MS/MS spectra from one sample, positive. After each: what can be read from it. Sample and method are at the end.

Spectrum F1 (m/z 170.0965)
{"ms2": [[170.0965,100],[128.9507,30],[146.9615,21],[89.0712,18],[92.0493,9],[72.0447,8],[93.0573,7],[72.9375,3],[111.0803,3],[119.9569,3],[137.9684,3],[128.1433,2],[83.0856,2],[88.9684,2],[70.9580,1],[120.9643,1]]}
Ion formula C12H12N+; adduct and structure open. RT = 11.7 min

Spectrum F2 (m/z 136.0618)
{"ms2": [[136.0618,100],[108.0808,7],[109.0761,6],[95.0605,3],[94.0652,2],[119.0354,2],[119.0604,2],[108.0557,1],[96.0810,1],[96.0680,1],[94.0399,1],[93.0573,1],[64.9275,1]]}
Ion formula C5H6N5+; adduct and structure open. RT = 11.8 min

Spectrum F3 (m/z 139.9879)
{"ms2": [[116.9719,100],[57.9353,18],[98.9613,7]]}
Likely inorganic or metal-containing ion. RT = 11.6 min

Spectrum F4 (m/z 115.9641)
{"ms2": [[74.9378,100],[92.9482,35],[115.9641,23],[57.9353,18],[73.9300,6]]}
Likely inorganic or metal-containing ion. RT = 11.8 min

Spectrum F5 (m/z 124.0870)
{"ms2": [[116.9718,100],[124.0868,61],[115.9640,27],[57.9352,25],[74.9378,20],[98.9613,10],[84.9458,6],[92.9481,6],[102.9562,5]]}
Ion formula C6H10N3+; adduct and structure open. Possibly formed in the source. Some main peaks are unassigned, so the spectrum may be mixed. RT = 11.8 min

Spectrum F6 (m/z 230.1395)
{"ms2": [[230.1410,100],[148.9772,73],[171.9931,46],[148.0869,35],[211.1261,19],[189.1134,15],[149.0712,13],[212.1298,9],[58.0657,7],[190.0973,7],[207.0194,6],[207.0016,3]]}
Ion formula C12H16N5+; adduct and structure open. This scan alone may not settle the call. RT = 11.8 min

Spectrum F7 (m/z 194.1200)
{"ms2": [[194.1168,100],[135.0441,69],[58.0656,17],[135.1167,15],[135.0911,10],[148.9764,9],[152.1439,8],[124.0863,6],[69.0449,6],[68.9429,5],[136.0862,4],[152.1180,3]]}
Ion formula probably C11H16NO2+. RT = 11.8 min.
Peak assignments: 58.0656 = C3H8N+; 135.0441 = C8H7O2+ (loss of C3H9N); 135.1167 = C10H15+ (loss of CHNO2); 194.1168 = precursor

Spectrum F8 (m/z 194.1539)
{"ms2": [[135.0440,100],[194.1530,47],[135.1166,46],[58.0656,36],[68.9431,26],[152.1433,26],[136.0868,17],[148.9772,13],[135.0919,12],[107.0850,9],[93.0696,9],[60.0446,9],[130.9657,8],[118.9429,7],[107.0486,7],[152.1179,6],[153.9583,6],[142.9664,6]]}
C12H20NO+; most likely C12H19NO as [M+H]+. No structure assigned. RT = 11.8 min

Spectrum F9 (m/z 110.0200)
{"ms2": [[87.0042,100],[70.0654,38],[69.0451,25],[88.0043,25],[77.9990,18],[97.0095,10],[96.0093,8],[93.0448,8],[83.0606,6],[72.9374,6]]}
Reads as magnesium adduct ion (MgC2H4N3O+). This scan alone may not settle the call. RT = 11.8 min

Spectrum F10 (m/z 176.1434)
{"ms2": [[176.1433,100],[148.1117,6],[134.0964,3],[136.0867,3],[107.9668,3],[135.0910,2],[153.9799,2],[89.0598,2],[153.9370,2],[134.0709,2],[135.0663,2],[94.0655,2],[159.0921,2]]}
Ion formula probably C12H18N+. RT = 11.7 min

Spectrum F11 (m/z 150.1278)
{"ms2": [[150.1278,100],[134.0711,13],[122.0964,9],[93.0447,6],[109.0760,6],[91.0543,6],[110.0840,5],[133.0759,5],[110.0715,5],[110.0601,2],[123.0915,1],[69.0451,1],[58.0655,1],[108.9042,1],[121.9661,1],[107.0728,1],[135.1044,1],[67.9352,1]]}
Ion formula probably C10H16N+. RT = 11.8 min

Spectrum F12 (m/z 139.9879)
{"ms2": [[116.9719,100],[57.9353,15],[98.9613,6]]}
Likely inorganic or metal-containing ion. RT = 11.1 min

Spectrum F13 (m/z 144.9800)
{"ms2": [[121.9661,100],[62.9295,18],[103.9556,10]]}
Likely inorganic or metal-containing ion. This scan alone may not settle the call. RT = 11.7 min

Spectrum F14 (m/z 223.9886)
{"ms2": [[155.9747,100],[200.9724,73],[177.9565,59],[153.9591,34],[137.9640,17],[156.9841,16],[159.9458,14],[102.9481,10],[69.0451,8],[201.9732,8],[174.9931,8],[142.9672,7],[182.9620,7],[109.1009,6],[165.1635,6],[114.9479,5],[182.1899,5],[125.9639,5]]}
Likely inorganic or metal-containing ion. RT = 11.8 min

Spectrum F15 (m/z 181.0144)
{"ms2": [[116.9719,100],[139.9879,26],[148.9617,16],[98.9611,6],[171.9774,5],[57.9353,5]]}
Likely inorganic or metal-containing ion. RT = 11.5 min

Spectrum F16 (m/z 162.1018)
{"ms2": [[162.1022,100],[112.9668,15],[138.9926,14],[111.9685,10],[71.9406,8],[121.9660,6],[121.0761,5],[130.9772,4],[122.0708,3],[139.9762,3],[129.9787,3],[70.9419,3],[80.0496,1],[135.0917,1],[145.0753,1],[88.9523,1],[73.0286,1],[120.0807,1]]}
By mass alone: 135.0917 C8H11N2+, 122.0708 C6H8N3+, 121.0761 C7H9N2+, 120.0807 C8H10N+, 80.0496 C5H6N+. RT = 11.8 min

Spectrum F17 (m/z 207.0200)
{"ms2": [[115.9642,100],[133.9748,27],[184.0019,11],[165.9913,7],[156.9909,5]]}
Likely inorganic or metal-containing ion. This scan alone may not settle the call. RT = 11.7 min

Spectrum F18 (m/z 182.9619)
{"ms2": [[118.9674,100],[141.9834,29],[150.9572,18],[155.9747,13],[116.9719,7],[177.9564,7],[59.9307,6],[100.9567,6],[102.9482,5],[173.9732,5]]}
Likely inorganic or metal-containing ion. RT = 11.8 min

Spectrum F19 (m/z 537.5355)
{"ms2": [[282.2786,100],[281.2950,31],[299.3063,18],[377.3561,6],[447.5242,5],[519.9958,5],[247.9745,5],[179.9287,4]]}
[M+H]+ of C34H68N2O2; a weak lead is N-[2-(hexadecanoylamino)ethyl]hexadecanamide, CCCCCCCCCCCCCCCC(=O)NCCNC(=O)CCCCCCCCCCCCCCC or something close to it. Class: Fatty Acyls. RT = 11.3 min.
Structure candidates for C34H68N2O2 [M+H]+, most likely first: 0.48 N-[2-(hexadecanoylamino)ethyl]hexadecanamide, CCCCCCCCCCCCCCCC(=O)NCCNC(=O)CCCCCCCCCCCCCCC; 0.04 2-hexyl-N-[2-(2-hexyldecanoylamino)ethyl]decanamide, CCCCCCCCC(CCCCCC)C(=O)NCCNC(=O)C(CCCCCC)CCCCCCCC; 0.48 not listed
Peak assignments: 281.2950 = C18H37N2+; 282.2786 = C18H36NO+; 299.3063 = C18H39N2O+

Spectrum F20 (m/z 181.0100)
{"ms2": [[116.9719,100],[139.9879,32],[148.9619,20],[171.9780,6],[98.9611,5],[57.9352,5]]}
Likely inorganic or metal-containing ion. RT = 11.0 min

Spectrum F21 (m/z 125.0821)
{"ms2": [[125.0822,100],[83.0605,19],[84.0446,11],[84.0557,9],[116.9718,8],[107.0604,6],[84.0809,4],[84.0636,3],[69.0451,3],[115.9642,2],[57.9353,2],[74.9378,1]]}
Ion formula probably C5H9N4+. RT = 11.8 min

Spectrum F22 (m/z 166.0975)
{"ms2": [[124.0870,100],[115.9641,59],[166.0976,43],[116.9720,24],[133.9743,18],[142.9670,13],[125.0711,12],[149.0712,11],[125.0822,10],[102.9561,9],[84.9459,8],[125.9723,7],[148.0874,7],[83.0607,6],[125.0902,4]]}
C8H12N3O+; most likely C8H11N3O as [M+H]+. No structure assigned. This scan alone may not settle the call. RT = 11.7 min.
Structure candidates for C8H11N3O [M+H]+, most likely first: 0.07 N-(2,5-dimethylpyrimidin-4-yl)acetamide, CC(=O)Nc1nc(C)ncc1C (in silico); 0.04 N-(4,6-dimethylpyrimidin-2-yl)acetamide, CC(=O)Nc1nc(C)cc(C)n1; 0.89 not listed
Peak assignments: 83.0607 = C4H7N2+ (loss of C4H5NO); 124.0870 = C6H10N3+ (loss of C2H2O); 125.0711 = C6H9N2O+ (loss of C2H3N); 148.0874 = C8H10N3+ (loss of H2O); 149.0712 = C8H9N2O+ (loss of NH3); 166.0976 = precursor

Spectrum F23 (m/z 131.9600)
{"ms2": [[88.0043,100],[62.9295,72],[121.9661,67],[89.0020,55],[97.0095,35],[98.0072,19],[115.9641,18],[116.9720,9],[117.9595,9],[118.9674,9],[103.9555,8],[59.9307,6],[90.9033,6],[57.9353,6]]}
Likely inorganic or metal-containing ion. This scan alone may not settle the call. RT = 11.8 min

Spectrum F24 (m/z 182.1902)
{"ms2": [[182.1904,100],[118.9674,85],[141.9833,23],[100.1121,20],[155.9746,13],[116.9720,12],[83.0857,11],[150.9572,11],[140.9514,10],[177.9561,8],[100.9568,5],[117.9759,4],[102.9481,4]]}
Ion formula C12H24N+; adduct and structure open. Some main peaks are unassigned, so the spectrum may be mixed. RT = 11.7 min

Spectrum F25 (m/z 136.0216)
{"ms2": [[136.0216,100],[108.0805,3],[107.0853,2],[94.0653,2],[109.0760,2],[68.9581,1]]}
Ion formula probably C7H6NS+. RT = 11.7 min

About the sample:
Source: Mus musculus
MS platform: Q Exactive
Preparation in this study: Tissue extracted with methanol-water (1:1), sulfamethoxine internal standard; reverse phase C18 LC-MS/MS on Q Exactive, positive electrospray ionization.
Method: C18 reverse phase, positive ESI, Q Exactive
Sex: female
Extract: methanol-water (1:1)
Material: vagina
Data set: ABX 3D Mouse Plates 17-21
